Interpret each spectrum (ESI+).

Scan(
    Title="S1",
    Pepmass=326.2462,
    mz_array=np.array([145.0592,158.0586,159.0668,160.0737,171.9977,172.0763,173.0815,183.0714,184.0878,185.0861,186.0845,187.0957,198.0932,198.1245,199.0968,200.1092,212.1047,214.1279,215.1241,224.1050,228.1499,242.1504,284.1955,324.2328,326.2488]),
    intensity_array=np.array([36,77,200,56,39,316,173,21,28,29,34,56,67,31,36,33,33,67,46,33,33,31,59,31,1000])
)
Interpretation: Composition C22H32NO+; not identified further. This scan alone may not settle the call. Observed at 34.9 min.

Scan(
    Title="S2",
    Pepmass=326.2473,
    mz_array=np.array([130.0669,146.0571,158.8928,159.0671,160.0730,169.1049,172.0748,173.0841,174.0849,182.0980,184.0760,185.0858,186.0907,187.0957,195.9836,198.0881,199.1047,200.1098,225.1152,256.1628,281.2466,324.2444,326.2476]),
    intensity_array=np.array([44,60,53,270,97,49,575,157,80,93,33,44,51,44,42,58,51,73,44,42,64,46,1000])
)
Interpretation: Ion C22H32NO+, likely [M+H]+ of C22H31NO; structure open. This scan alone may not settle the call. Estimated probability 0.88. Observed at 34.9 min.
Chance of each structure for C22H31NO [M+H]+: 2-[(E)-tridec-4-enyl]-1H-quinolin-4-one, CCCCCCCCC=CCCCc1cc(=O)c2ccccc2[nH]1 (30%); 3-[(E)-dodec-1-enyl]-2-methyl-1H-quinolin-4-one, CCCCCCCCCCC=Cc1c(C)[nH]c2ccccc2c1=O (6%); none of these (64%)
Peaks: 172.0748: C11H10NO+; 182.0980: C13H12N+; 184.0760: C12H10NO+; 186.0907: C12H12NO+

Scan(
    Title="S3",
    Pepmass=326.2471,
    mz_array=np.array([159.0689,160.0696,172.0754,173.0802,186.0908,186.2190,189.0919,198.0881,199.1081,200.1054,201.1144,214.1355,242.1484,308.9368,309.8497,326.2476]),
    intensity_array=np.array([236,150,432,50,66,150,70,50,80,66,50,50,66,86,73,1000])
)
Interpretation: Ion C22H32NO+, likely [M+H]+ of C22H31NO; structure open. Likely class: Quinolines and derivatives. This scan alone may not settle the call. Estimated probability 0.85. Observed at 34.9 min.
Chance of each structure for C22H31NO [M+H]+: 2-[(E)-tridec-4-enyl]-1H-quinolin-4-one, CCCCCCCCC=CCCCc1cc(=O)c2ccccc2[nH]1 (25%); none of these (75%)
Peaks: 172.0754: C11H10NO+; 186.0908: C12H12NO+; 200.1054: C13H14NO+; 326.2476: C22H32NO+ precursor

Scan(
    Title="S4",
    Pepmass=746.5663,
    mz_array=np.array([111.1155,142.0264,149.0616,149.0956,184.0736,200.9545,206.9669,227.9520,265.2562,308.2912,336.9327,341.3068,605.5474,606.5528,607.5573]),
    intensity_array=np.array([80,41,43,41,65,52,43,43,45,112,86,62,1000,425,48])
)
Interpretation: Composition C41H81NO8P+; not identified further. Likely class: Glycerophospholipids. This scan alone may not settle the call. Estimated probability 0.97. Observed at 35.3 min.
Peaks: 111.1155: C8H15+; 142.0264: C2H9NO4P+; 149.0956: C10H13O+; 184.0736: C5H15NO4P+; 341.3068: C21H41O3+; 605.5474: C39H73O4+

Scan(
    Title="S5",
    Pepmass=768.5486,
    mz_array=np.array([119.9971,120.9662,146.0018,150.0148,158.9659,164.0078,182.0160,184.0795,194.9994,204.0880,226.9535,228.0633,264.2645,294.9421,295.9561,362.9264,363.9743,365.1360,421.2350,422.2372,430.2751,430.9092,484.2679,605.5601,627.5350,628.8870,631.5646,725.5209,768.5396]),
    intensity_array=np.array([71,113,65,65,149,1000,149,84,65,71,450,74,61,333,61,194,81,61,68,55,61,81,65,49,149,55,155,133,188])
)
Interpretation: Likely the lipid PE 36:1 (C41H80NO8P, [M+Na]+). This ion alone may not settle the call. Estimated probability 0.88. Observed at 35.5 min.
Peaks: 146.0018: C4H5NO3P+; 150.0148: C5H5NNaO3+; 164.0078: C2H8NNaO4P+; 204.0880: C8H14NO5+; 264.2645: C16H35NNa+; 605.5601: C36H78O4P+; 627.5350: C39H72NaO4+; 631.5646: C39H76NaO4+

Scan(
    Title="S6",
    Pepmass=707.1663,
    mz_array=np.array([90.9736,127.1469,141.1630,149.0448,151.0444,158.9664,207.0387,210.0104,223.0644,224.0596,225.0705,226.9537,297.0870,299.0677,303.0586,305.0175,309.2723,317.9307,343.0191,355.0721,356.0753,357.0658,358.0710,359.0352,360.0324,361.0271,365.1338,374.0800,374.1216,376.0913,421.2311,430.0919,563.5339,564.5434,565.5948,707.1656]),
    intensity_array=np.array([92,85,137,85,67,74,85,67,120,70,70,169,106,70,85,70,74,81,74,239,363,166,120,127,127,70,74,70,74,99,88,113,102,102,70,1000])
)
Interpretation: By mass alone: 141.1630 C10H21+, 127.1469 C9H19+. Observed at 35.5 min.

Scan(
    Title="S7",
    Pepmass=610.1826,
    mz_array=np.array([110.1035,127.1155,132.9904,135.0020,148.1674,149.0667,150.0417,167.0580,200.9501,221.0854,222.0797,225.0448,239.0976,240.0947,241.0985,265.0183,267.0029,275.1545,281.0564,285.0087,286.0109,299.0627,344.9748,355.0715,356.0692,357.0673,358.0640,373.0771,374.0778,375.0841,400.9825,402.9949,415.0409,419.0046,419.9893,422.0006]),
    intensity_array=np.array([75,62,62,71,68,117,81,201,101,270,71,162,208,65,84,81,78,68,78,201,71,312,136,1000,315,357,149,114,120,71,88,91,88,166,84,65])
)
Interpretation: Reads as siloxane background ion. This scan alone may not settle the call. Estimated probability 0.92. Observed at 35.7 min.

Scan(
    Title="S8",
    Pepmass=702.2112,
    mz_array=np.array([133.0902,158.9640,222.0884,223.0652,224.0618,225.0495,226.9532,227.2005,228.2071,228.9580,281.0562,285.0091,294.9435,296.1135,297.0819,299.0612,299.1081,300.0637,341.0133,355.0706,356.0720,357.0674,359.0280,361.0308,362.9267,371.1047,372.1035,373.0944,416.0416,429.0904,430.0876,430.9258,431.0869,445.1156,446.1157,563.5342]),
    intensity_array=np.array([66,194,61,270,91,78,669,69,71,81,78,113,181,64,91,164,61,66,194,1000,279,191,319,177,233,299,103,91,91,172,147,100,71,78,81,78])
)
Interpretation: Reads as siloxane background ion. Estimated probability 0.95. Observed at 35.8 min.

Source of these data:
Sample origin: Pseudomonas aeruginosa
Acquired on: maXis
Preparation in this study: Bacterial cultures extracted and analysed by LC-MS/MS on a Bruker maXis qTOF.
Strain: PAO1 phzF2 transposon mutant
Genotype: phzF2 transposon insertion mutant
Study: Paeruginosa PAO1 - PhzF2 metabolomics
Repository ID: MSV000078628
